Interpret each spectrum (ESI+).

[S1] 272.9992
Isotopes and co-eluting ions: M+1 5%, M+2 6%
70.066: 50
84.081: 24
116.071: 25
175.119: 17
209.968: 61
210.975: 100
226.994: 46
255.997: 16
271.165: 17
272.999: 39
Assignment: Precursor loses CH2O2 to 226.994. Low-mass fragments fit 70.066 C4H8N+. Ranked ion formulas (unconfirmed): C9H9N2O4S2+ (51% of fragment height). Eluted at 630 s. Collision energy 30.

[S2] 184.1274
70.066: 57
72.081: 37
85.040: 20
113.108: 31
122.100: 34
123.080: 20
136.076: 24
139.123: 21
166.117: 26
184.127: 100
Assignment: Precursor loses H2O to 166.117. The spectrum may be mixed. Eluted at 662 s. Collision energy 30.

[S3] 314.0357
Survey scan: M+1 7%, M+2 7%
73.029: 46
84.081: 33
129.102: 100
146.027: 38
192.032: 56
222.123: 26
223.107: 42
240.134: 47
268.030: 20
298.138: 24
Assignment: Precursor loses CH2O2 to 268.030. Low-mass fragments fit 84.081 C5H10N+, 73.029 C3H5O2+. Eluted at 657 s. Collision energy 30.

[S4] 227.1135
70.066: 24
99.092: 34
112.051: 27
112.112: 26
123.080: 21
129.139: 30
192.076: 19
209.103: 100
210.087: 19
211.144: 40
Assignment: [M+H]+ of C9H14N4O3; a weak lead is 2-amino-5-[(6-oxo-1H-pyrimidin-2-yl)amino]pentanoic acid, NC(CCCNc1nccc(=O)[nH]1)C(=O)O or something close to it. Class: Carboxylic acids and derivatives. Estimated probability 0.50. The spectrum may be mixed. Eluted at 658 s. Collision energy 30.
Annotated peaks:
- 70.066 C4H8N+
- 99.092 C5H11N2+
- 112.051 C4H6N3O+
- 112.112 C7H14N+
- 192.076 C9H10N3O2+
- 209.103 C9H13N4O2+
- 210.087 C9H12N3O3+
Possible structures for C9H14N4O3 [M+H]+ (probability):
- 2-amino-5-[(6-oxo-1H-pyrimidin-2-yl)amino]pentanoic acid, NC(CCCNc1nccc(=O)[nH]1)C(=O)O, p=29%
- not listed, p=71%

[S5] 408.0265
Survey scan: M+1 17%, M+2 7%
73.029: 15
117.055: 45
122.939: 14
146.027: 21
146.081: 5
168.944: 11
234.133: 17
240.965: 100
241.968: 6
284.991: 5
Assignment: Low-mass fragments fit 146.081 C6H12NO3+, 117.055 C5H9O3+, 73.029 C3H5O2+. Eluted at 672 s. Collision energy 30.

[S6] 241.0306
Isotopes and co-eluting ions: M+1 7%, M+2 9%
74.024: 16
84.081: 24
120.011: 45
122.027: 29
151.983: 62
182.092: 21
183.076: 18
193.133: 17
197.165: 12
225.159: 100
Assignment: Composition C6H13N2O4S2+; not identified further. Eluted at 610 s. Collision energy 30.

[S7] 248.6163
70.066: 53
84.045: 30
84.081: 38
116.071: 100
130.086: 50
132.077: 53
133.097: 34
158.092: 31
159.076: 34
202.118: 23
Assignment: Not annotated. The spectrum may be mixed. Eluted at 664 s. Collision energy 30.

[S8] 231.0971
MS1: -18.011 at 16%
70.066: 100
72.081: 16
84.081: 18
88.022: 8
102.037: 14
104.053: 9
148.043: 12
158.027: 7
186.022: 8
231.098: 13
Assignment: [M+H]+ of C9H14N2O5; a weak lead is H-Pro-Asp-OH, O=C(O)CC(NC(=O)C1CCCN1)C(=O)O or something close to it. Estimated probability 0.51. Eluted at 599 s. Collision energy 30.
Annotated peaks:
- 70.066 C4H8N+
- 72.081 C4H10N+
- 84.081 C5H10N+
- 231.098 C9H15N2O5+ (precursor)
Possible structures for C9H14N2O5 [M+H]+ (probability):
- H-Pro-Asp-OH, O=C(O)CC(NC(=O)C1CCCN1)C(=O)O, p=39%
- not listed, p=61%

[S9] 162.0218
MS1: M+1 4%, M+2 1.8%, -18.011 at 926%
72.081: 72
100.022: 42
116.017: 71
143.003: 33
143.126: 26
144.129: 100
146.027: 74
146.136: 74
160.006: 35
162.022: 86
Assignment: Tentative composition C5H8NO3S+. May be an in-source fragment. Eluted at 626 s. Collision energy 30.

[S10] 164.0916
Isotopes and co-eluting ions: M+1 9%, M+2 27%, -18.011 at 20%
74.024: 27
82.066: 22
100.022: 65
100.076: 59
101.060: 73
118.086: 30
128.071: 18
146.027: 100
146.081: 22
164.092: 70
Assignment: Likely formula C6H13NO4 ([M+H]+, ion C6H14NO4+). Estimated probability 0.99. Eluted at 598 s. Collision energy 30.
Annotated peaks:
- 74.024 C2H4NO2+
- 82.066 C5H8N+
- 100.076 C5H10NO+
- 101.060 C5H9O2+
- 118.086 C5H12NO2+
- 128.071 C6H10NO2+
- 146.081 C6H12NO3+
- 164.092 C6H14NO4+ (precursor)

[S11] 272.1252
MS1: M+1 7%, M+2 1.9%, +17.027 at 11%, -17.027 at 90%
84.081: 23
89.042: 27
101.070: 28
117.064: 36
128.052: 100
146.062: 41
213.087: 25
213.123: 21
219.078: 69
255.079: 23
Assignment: Low-mass fragments fit 84.081 C5H10N+. Eluted at 654 s. Collision energy 30.

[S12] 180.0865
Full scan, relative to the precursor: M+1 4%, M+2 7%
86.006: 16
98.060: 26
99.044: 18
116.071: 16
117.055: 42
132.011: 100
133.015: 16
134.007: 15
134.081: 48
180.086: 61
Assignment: Likely formula C6H13NO5 ([M+H]+, ion C6H14NO5+). Class: Carboxylic acids and derivatives. Estimated probability 1.00. Eluted at 633 s. Collision energy 30.
Annotated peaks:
- 98.060 C5H8NO+
- 99.044 C5H7O2+
- 116.071 C5H10NO2+
- 117.055 C5H9O3+
- 134.081 C5H12NO3+
- 180.086 C6H14NO5+ (precursor)

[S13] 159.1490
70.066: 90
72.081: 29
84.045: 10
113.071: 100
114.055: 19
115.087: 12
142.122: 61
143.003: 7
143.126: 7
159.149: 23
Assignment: Likely formula C8H18N2O ([M+H]+, ion C8H19N2O+). Estimated probability 0.73. The spectrum may be mixed. Eluted at 604 s. Collision energy 30.
Annotated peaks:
- 70.066 C4H8N+
- 72.081 C4H10N+
- 84.045 C4H6NO+
- 115.087 C5H11N2O+
- 142.122 C8H16NO+
- 159.149 C8H19N2O+ (precursor)

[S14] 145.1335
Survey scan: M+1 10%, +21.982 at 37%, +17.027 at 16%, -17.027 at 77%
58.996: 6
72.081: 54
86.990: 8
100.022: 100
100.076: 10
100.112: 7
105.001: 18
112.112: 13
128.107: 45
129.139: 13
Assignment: Likely formula C7H16N2O ([M+H]+, ion C7H17N2O+). Eluted at 614 s. Collision energy 30.

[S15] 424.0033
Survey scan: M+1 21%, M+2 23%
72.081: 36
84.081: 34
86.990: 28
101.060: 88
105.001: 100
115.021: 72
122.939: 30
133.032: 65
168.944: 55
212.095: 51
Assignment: Low-mass fragments fit 101.060 C5H9O2+, 84.081 C5H10N+, 72.081 C4H10N+. Ranked ion formulas (unconfirmed): C12H15N3O8PS2+ (88% of fragment height). Eluted at 611 s. Collision energy 30.

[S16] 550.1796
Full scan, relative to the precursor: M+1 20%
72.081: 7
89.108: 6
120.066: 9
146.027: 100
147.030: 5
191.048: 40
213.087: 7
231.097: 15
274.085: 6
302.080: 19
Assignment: Low-mass fragments fit 120.066 C4H10NO3+, 89.108 C4H13N2+, 72.081 C4H10N+. Eluted at 631 s. Collision energy 30.

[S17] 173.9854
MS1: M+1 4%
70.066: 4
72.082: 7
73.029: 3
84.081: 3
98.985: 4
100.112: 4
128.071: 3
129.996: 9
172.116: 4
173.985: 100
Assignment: Precursor loses CO2 to 129.996. Eluted at 641 s. Collision energy 30.

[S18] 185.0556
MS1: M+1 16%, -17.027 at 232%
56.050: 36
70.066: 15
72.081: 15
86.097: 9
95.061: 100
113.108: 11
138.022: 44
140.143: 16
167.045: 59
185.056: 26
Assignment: Tentative composition C7H9N2O4+. Estimated probability 0.85. Eluted at 647 s. Collision energy 30.
Annotated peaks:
- 56.050 C3H6N+
- 70.066 C4H8N+
- 95.061 C5H7N2+
- 167.045 C7H7N2O3+
- 185.056 C7H9N2O4+ (precursor)

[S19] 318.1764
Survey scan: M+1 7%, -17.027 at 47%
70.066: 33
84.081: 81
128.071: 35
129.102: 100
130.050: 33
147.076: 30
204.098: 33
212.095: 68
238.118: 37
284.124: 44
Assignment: Tentative composition C12H24N5O5+. This ion alone may not settle the call. Estimated probability 0.68. Eluted at 673 s. Collision energy 30.
Annotated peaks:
- 70.066 C4H8N+
- 84.081 C5H10N+
- 128.071 C6H10NO2+
- 129.102 C6H13N2O+
- 130.050 C5H8NO3+
- 147.076 C5H11N2O3+
- 204.098 C7H14N3O4+
- 238.118 C11H16N3O3+

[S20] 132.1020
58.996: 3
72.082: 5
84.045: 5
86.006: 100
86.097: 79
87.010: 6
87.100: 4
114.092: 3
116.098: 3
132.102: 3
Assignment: Composition C6H14NO2+; not identified further. May be an in-source fragment. The spectrum may be mixed. Eluted at 635 s. Collision energy 30.

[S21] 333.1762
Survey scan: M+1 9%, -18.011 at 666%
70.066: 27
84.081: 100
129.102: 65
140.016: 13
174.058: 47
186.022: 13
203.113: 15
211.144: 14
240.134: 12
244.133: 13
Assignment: Likely formula C13H24N4O6 ([M+H]+, ion C13H25N4O6+). Estimated probability 0.77. Eluted at 644 s. Collision energy 30.
Annotated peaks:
- 70.066 C4H8N+
- 84.081 C5H10N+
- 129.102 C6H13N2O+
- 203.113 C7H15N4O3+
- 211.144 C11H19N2O2+
- 240.134 C11H18N3O3+
- 244.133 C13H16N4O+•

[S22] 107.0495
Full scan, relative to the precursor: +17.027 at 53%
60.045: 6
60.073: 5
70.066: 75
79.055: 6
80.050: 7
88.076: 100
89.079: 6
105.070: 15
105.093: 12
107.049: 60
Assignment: Low-mass fragments fit 79.055 C6H7+. Eluted at 617 s. Collision energy 30.

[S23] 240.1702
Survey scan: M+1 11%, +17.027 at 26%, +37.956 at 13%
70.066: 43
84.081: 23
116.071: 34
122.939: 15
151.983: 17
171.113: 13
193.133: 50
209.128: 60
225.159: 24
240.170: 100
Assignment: Tentative composition C12H22N3O2+. This spectrum alone may not be enough to confirm it. Estimated probability 0.64. Eluted at 634 s. Collision energy 30.
Annotated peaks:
- 70.066 C4H8N+
- 84.081 C5H10N+
- 116.071 C5H10NO2+
- 171.113 C8H15N2O2+
- 193.133 C11H17N2O+
- 209.128 C11H17N2O2+
- 240.170 C12H22N3O2+ (precursor)

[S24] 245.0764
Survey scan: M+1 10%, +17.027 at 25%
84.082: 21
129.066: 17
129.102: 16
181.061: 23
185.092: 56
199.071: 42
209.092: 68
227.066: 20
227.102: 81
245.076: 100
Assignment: Tentative composition C9H13N2O6+. Eluted at 618 s. Collision energy 30.

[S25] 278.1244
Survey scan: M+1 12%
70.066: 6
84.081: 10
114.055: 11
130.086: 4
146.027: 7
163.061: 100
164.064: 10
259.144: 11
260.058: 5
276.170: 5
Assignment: [M+H]+ of C12H15N5O3; best candidate, uncertain: Queuine, Nc1nc2[nH]cc(CNC3C=CC(O)C3O)c2c(=O)[nH]1. Estimated probability 0.61. Eluted at 642 s. Collision energy 30.
Annotated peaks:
- 70.066 C4H8N+
- 84.081 C5H10N+
- 114.055 C5H8NO2+
- 163.061 C7H7N4O+
Possible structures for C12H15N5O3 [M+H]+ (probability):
- Queuine, Nc1nc2[nH]cc(CNC3C=CC(O)C3O)c2c(=O)[nH]1, p=61%
- not listed, p=39%

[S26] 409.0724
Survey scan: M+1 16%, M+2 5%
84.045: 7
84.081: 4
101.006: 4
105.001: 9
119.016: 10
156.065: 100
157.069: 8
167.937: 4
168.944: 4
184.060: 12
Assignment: Low-mass fragments fit 84.045 C4H6NO+. Ranked ion formulas (unconfirmed): C14H21N2O8S2+ (89% of fragment height). Eluted at 657 s. Collision energy 30.

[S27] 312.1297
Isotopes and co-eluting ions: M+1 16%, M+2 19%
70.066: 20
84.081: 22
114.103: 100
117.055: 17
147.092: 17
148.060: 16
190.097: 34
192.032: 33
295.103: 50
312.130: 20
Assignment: Tentative composition C12H18N5O5+. This spectrum alone may not be enough to confirm it. Estimated probability 0.84. Eluted at 644 s. Collision energy 30.
Annotated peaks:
- 70.066 C4H8N+
- 84.081 C5H10N+
- 114.103 C5H12N3+
- 117.055 C5H9O3+
- 147.092 C9H11N2+
- 148.060 C5H10NO4+
- 190.097 C10H12N3O+
- 295.103 C12H15N4O5+
- 312.130 C12H18N5O5+ (precursor)
Possible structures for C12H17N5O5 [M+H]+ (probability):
- N2,N2-Dimethylguanosine, CN(C)c1nc2c(ncn2C2OC(CO)C(O)C2O)c(=O)[nH]1, p=37%
- not listed, p=63%

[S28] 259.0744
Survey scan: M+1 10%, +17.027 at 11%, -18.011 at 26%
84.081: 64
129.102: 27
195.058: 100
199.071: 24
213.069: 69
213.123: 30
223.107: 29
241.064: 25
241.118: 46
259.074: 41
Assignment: Tentative composition C10H15N2O4S+. Estimated probability 0.65. Eluted at 646 s. Collision energy 30.
Annotated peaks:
- 84.081 C5H10N+
- 129.102 C6H13N2O+
- 195.058 C9H11N2OS+
- 199.071 C8H11N2O4+
- 213.069 C9H13N2O2S+
- 241.064 C10H13N2O3S+
- 259.074 C10H15N2O4S+ (precursor)

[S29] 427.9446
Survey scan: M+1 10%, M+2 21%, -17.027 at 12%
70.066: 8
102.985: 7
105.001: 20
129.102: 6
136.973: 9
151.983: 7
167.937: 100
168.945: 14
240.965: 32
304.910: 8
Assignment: Low-mass fragments fit 70.066 C4H8N+. Eluted at 654 s. Collision energy 30.

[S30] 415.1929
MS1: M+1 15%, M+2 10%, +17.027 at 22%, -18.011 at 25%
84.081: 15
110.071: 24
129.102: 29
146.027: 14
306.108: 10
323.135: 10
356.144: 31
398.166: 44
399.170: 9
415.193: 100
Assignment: Tentative composition C16H27N6O7+. This spectrum alone may not be enough to confirm it. Estimated probability 0.75. Eluted at 639 s. Collision energy 30.
Annotated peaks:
- 84.081 C5H10N+
- 110.071 C5H8N3+
- 129.102 C6H13N2O+
- 306.108 C14H16N3O5+
- 323.135 C14H19N4O5+
- 398.166 C16H24N5O7+
- 415.193 C16H27N6O7+ (precursor)
Possible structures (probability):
- NC(N)=NCCCC(NC(=O)C(CCC(=O)O)NC(=O)C1CCC(=O)N1)C(=O)O as [M+H]+, p=39%
- glutamylglutamylarginine, NC(N)=NCCCC(NC(=O)C(CCC(=O)O)NC(=O)C(N)CCC(=O)O)C(=O)O as [M+H-H2O]+, p=6%
- not listed, p=55%

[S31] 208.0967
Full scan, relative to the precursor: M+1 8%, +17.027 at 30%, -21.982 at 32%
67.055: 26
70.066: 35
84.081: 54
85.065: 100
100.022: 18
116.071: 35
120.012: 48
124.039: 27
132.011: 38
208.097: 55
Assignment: Likely formula C11H13NO3 ([M+H]+, ion C11H14NO3+). Estimated probability 0.78. Eluted at 633 s. Collision energy 30.
Annotated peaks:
- 67.055 C5H7+
- 70.066 C4H8N+
- 84.081 C5H10N+
- 85.065 C5H9O+
- 116.071 C5H10NO2+
- 124.039 C6H6NO2+
- 208.097 C11H14NO3+ (precursor)
Possible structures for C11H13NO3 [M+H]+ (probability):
- thurfyl nicotinate, O=C(OCC1CCCO1)c1cccnc1, p=24%
- not listed, p=76%

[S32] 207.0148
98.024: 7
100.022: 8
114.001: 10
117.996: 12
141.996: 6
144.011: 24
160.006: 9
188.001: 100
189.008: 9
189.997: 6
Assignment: Likely formula C6H7NO5S ([M+H]+, ion C6H8NO5S+). The selected precursor is its M+1 isotope peak. Estimated probability 0.80. The spectrum may be mixed. Eluted at 601 s. Collision energy 30.

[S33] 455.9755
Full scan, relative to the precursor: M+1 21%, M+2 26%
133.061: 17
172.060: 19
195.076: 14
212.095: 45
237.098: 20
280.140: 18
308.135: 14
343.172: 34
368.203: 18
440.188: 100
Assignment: Not annotated. Eluted at 671 s. Collision energy 30.

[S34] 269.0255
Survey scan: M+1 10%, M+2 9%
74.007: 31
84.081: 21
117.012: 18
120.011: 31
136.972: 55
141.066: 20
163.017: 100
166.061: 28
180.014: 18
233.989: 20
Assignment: Tentative composition C7H13N2O5S2+. Estimated probability 0.81. Eluted at 604 s. Collision energy 30.
Annotated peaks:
- 74.007 C2H4NS+
- 84.081 C5H10N+
- 117.012 C3H5N2OS+
- 120.011 C3H6NO2S+
- 136.972 C3H5O2S2+
- 141.066 C6H9N2O2+
- 163.017 C4H7N2O3S+
- 180.014 C5H10NO2S2+
- 233.989 C7H8NO4S2+

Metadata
Source: Mus musculus gut microbiota
MS platform: Thermo Q Exactive Orbitrap
Time: 24 h
Method: HILIC positive mode
Dose: 4 g/L
Material: culture medium of fecal microbiota
Treatment: 13C-cellulose
This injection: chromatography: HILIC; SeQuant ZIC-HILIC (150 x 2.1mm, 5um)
Project: Analysis of metabolites in gut microbioal culture media and microbial cells
